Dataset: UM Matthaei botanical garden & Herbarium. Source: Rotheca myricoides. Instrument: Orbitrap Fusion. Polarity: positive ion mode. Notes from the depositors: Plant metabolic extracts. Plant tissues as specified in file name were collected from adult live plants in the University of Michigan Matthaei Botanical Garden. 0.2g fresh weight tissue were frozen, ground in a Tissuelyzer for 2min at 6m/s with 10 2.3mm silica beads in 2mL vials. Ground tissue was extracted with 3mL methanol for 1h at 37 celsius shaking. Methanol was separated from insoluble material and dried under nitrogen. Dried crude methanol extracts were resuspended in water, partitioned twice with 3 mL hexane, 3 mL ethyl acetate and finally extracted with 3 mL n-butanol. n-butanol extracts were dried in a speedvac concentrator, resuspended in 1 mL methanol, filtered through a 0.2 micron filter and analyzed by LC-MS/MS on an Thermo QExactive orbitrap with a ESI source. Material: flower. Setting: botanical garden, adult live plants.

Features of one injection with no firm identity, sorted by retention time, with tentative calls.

{"Spectrum": 1, "PrecMz": 497.2834, "Z": "1+", "RtS": 349, "ms2": [[152.0318, 839, "C5H7NNaO3+"], [306.2407, 591, "C17H33NNaO2+"], [307.2235, 512], [322.2347, 1771, "C17H33NNaO3+"], [323.2193, 323], [350.2291, 485, "C18H33NNaO4+"], [351.2140, 430, "C18H32NaO5+"], [358.2428, 280], [368.2400, 9999, "C18H35NNaO5+"], [417.2697, 405], [433.2666, 399], [435.2838, 238], [451.2775, 207], [461.2647, 671], [479.2721, 3176, "C23H40N2NaO7+"], [497.2824, 4863, "precursor"]]}
Best ion formula, uncertain: C23H42N2NaO8+.

{"Spectrum": 2, "PrecMz": 475.3021, "Z": "1+", "RtS": 350, "ms2": [[84.0448, 275], [130.0499, 264], [238.2524, 929, "C16H32N+"], [254.2473, 1546, "C16H32NO+"], [282.2428, 649, "C17H32NO2+"], [284.2580, 320], [300.2529, 9999, "C17H34NO3+"], [320.2579, 348], [346.2583, 6410, "C18H36NO5+"], [366.2636, 852, "C21H36NO4+"], [412.2683, 799, "C22H38NO6+"], [458.2741, 1196, "C23H40NO8+"], [475.3010, 3816, "precursor"]]}
Best ion formula, uncertain: C23H43N2O8+.

{"Spectrum": 3, "PrecMz": 960.4055, "Z": "1+", "RtS": 351, "ms2": [[151.0880, 549], [159.0439, 2395, "C10H7O2+"], [161.0595, 1080, "C10H9O2+"], [175.0387, 1490, "C10H7O3+"], [177.0543, 1473, "C10H9O3+"], [177.1919, 683], [179.0701, 1355, "C10H11O3+"], [329.1747, 9999, "C20H25O4+"], [337.9130, 813], [345.1660, 911], [347.1858, 1033, "C20H27O5+"], [353.9803, 704], [528.3273, 637], [587.4608, 695], [664.7415, 693], [928.7793, 757]]}
Best ion formula, uncertain: C44H66NO22+.

{"Spectrum": 4, "PrecMz": 497.2830, "Z": "1+", "RtS": 351, "ms2": [[54.0603, 314], [68.0575, 411], [152.0317, 422, "C5H7NNaO3+"], [158.0665, 368], [306.2425, 600, "C19H32NO2+"], [307.2256, 579, "C19H31O3+"], [322.2350, 1252, "C17H33NNaO3+"], [368.2403, 9999, "C18H35NNaO5+"], [394.2206, 456, "C19H33NNaO6+"], [421.1915, 392], [435.2813, 607, "C22H40N2NaO5+"], [461.2589, 529], [479.2739, 3112, "C23H40N2NaO7+"], [482.8247, 372], [497.2829, 5224, "precursor"]]}
Best ion formula, uncertain: C23H42N2NaO8+.

{"Spectrum": 5, "PrecMz": 962.4218, "Z": "1+", "RtS": 353, "ms2": [[151.0755, 415, "C9H11O2+"], [161.0595, 9999, "C10H9O2+"], [179.0699, 4108, "C10H11O3+"], [329.1741, 5463, "C20H25O4+"], [347.1847, 864, "C20H27O5+"], [407.2040, 537], [491.2274, 272]]}
Likely formula C44H64O22 ([M+NH4]+, ion C44H68NO22+). This ion alone may not settle the call.

{"Spectrum": 6, "PrecMz": 475.3012, "Z": "1+", "RtS": 355, "ms2": [[84.0449, 273], [130.0499, 289], [238.2528, 690, "C16H32N+"], [254.2473, 1627, "C16H32NO+"], [264.2318, 288], [282.2433, 648, "C17H32NO2+"], [300.2527, 9999, "C17H34NO3+"], [320.2592, 489, "C20H34NO2+"], [337.8574, 368], [346.2581, 6440, "C18H36NO5+"], [366.2639, 1095, "C21H36NO4+"], [412.2682, 904, "C22H38NO6+"], [458.2749, 1216, "C23H40NO8+"], [475.3004, 4133, "precursor"]]}
Best ion formula, uncertain: C23H43N2O8+.

{"Spectrum": 7, "PrecMz": 475.3015, "Z": "1+", "RtS": 356, "ms2": [[130.0495, 346], [238.2524, 984, "C16H32N+"], [254.2466, 1716], [264.2305, 252], [282.2419, 1037, "C17H32NO2+"], [284.2592, 202], [300.2527, 9999, "C17H34NO3+"], [320.2569, 378], [337.8452, 457], [337.9093, 246], [346.2580, 6948, "C18H36NO5+"], [366.2635, 1169, "C21H36NO4+"], [412.2689, 1111, "C22H38NO6+"], [457.2927, 259], [458.2738, 1615, "C23H40NO8+"], [475.3010, 4094, "precursor"]]}
Best ion formula, uncertain: C23H43N2O8+.

{"Spectrum": 8, "PrecMz": 960.4081, "Z": "1+", "RtS": 357, "ms2": [[93.0703, 413, "C7H9+"], [94.1103, 246], [121.1010, 944, "C9H13+"], [133.0645, 309], [151.0746, 746, "C9H11O2+"], [161.0591, 1777, "C10H9O2+"], [167.1064, 1587, "C10H15O2+"], [169.0854, 411, "C9H13O3+"], [179.0700, 9999, "C10H11O3+"], [183.9053, 237], [194.0605, 287], [197.0806, 5024, "C10H13O4+"], [221.0797, 500], [239.0906, 1830, "C12H15O5+"], [257.1014, 550, "C12H17O6+"], [323.1121, 1173, "C16H19O7+"], [341.1224, 777, "C16H21O8+"], [544.5206, 295], [617.4771, 252], [682.3016, 301], [747.0150, 303], [951.4562, 303]]}
Likely formula C44H62O22 ([M+NH4]+, ion C44H66NO22+). This ion alone may not settle the call.

{"Spectrum": 9, "PrecMz": 475.3016, "Z": "1+", "RtS": 357, "ms2": [[84.0448, 411, "C4H6NO+"], [130.0495, 425, "C5H8NO3+"], [223.8414, 203], [238.2524, 799, "C16H32N+"], [254.2471, 1279, "C16H32NO+"], [282.2417, 668, "C17H32NO2+"], [284.2585, 207], [300.2527, 9999, "C17H34NO3+"], [320.2572, 328], [346.2583, 5756, "C18H36NO5+"], [366.2627, 1149, "C21H36NO4+"], [412.2683, 696, "C22H38NO6+"], [458.2726, 1172], [475.3008, 3464, "precursor"]]}
Best ion formula, uncertain: C23H43N2O8+.

{"Spectrum": 10, "PrecMz": 960.4072, "Z": "1+", "RtS": 357, "ms2": [[83.0600, 680], [93.0705, 669, "C7H9+"], [105.0338, 598, "C7H5O+"], [151.0752, 835, "C9H11O2+"], [161.0593, 2927, "C10H9O2+"], [167.1062, 1432, "C10H15O2+"], [179.0699, 9999, "C10H11O3+"], [197.0803, 4748, "C10H13O4+"], [221.0803, 857, "C12H13O4+"], [239.0909, 1808, "C12H15O5+"], [323.1133, 1214, "C16H19O7+"], [327.1609, 813], [337.8278, 1119], [337.8639, 1427], [341.1246, 1017, "C19H19NO5+•"], [394.7579, 673], [626.2878, 821, "C23H48NO18+"], [934.8845, 687]]}
Best ion formula, uncertain: C44H66NO22+. This ion alone may not settle the call.

{"Spectrum": 11, "PrecMz": 475.3015, "Z": "1+", "RtS": 358, "ms2": [[84.0445, 202], [102.0552, 688, "C4H8NO2+"], [130.0496, 597, "C5H8NO3+"], [238.2524, 728, "C16H32N+"], [254.2467, 1449], [264.2316, 356], [277.8454, 206], [282.2419, 770, "C17H32NO2+"], [300.2529, 9999, "C17H34NO3+"], [337.8225, 220], [337.8600, 542], [346.2582, 5952, "C18H36NO5+"], [360.9044, 215], [366.2635, 837, "C21H36NO4+"], [412.2687, 820, "C22H38NO6+"], [425.2258, 224], [457.2971, 219], [458.2747, 1136, "C23H40NO8+"], [475.3014, 3174, "precursor"]]}
Best ion formula, uncertain: C23H43N2O8+.

{"Spectrum": 12, "PrecMz": 475.3018, "Z": "1+", "RtS": 358, "ms2": [[102.0552, 4382, "C4H8NO2+"], [103.0586, 693], [130.0494, 278], [237.2419, 222], [238.2523, 691, "C16H32N+"], [244.8461, 276], [251.0530, 275], [254.2475, 1716, "C16H32NO+"], [282.2425, 675, "C17H32NO2+"], [300.2528, 9999, "C17H34NO3+"], [316.6681, 230], [320.2596, 773], [325.2569, 685], [346.2583, 6152, "C18H36NO5+"], [366.2621, 654], [389.2706, 340], [412.2696, 829, "C22H38NO6+"], [452.4474, 283], [457.2708, 305], [458.2747, 1431, "C23H40NO8+"], [475.3052, 2876, "precursor"]]}
Best ion formula, uncertain: C23H43N2O8+.

{"Spectrum": 13, "PrecMz": 561.3018, "Z": "1+", "RtS": 358, "ms2": [[84.0448, 873, "C4H6NO+"], [238.2524, 6669, "C16H32N+"], [254.2472, 4253, "C16H32NO+"], [264.2314, 1878, "C17H30NO+"], [282.2417, 4746, "C17H32NO2+"], [284.2578, 1931, "C17H34NO2+"], [300.2526, 7040, "C17H34NO3+"], [320.2567, 1238], [328.2462, 1068], [342.2629, 2400, "C19H36NO4+"], [346.2584, 4665, "C18H36NO5+"], [366.2635, 1189, "C21H36NO4+"], [386.2530, 9999, "C20H36NO6+"], [388.2682, 742, "C20H38NO6+"], [411.2852, 774, "C22H39N2O5+"], [412.2678, 1062, "C22H38NO6+"], [432.2584, 9462, "C21H38NO8+"], [452.2631, 881, "C24H38NO7+"], [475.2985, 1286], [498.2695, 1063, "C25H40NO9+"], [544.2748, 1418, "C26H42NO11+"], [561.3014, 6742, "precursor"]]}
Best ion formula, uncertain: C26H45N2O11+. This ion alone may not settle the call.

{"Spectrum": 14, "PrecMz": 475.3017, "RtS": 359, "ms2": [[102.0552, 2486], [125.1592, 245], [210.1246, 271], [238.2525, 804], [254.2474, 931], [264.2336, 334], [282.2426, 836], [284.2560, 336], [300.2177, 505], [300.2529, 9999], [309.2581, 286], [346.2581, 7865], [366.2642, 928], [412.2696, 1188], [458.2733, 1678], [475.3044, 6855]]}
Neutral losses: C5H7NO3 to 346.2581. Ranked ion formulas (unconfirmed): C23H43N2O8+ (87% of fragment height). Under C23H43N2O8+: peaks explained: 458.2733 C23H40NO8+, 412.2696 C22H38NO6+, 366.2642 C21H36NO4+, 346.2581 C18H36NO5+, 300.2529 C17H34NO3+, 300.2177 C16H30NO4+, 282.2426 C17H32NO2+, 254.2474 C16H32NO+, 238.2525 C16H32N+, 102.0552 C4H8NO2+. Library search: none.

{"Spectrum": 15, "PrecMz": 475.3018, "Z": "1+", "RtS": 360, "ms2": [[64.0648, 255], [83.0861, 329], [84.0450, 344], [102.0555, 435, "C4H8NO2+"], [154.8183, 329], [236.2147, 364], [238.2532, 635, "C16H32N+"], [254.2482, 1189, "C16H32NO+"], [260.8687, 359], [282.2440, 510], [300.2529, 9999, "C17H34NO3+"], [346.2587, 5908, "C18H36NO5+"], [366.2636, 548, "C21H36NO4+"], [408.6935, 450], [412.2686, 620, "C22H38NO6+"], [416.8702, 354], [458.2722, 1205], [475.3026, 3581, "precursor"]]}
Best ion formula, uncertain: C23H43N2O8+.
